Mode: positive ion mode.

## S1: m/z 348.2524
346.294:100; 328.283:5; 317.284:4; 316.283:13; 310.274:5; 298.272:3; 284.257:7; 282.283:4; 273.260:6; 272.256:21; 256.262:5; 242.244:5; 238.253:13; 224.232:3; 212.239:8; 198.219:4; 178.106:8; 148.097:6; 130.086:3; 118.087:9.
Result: Ion formula C19H35NNaO3+; adduct and structure open. This ion alone may not settle the call. Some main peaks are unassigned, so the spectrum may be mixed. tR 378 s.

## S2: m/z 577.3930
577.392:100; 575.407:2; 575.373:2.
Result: Best ion formula, uncertain: C28H58NaO10+. This ion alone may not settle the call. tR 450 s.

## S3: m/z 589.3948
589.392:100 C29H58NaO10+ (precursor); 532.385:2; 531.384:9; 297.277:4 C19H37O2+.
Result: Tentatively CCCCCCCCCCCC(=O)OCCOCCOCCOCCOCCOCCOCCOCCOC or a related isomer (C29H58O10, [M+Na]+). This ion alone may not settle the call. (p = 0.56). tR 534 s.

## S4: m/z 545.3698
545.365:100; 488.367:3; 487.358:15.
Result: Best ion formula, uncertain: C27H54NaO9+. This ion alone may not settle the call. (p = 0.72). tR 536 s.

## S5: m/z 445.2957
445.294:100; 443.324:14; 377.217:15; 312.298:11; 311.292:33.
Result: Best ion formula, uncertain: C27H41O5+. tR 576 s.

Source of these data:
Source given for the study: Homo sapiens
Instrument: maXis
Material: child mattress dust
Health: no asthma
Project: Mattress Dust
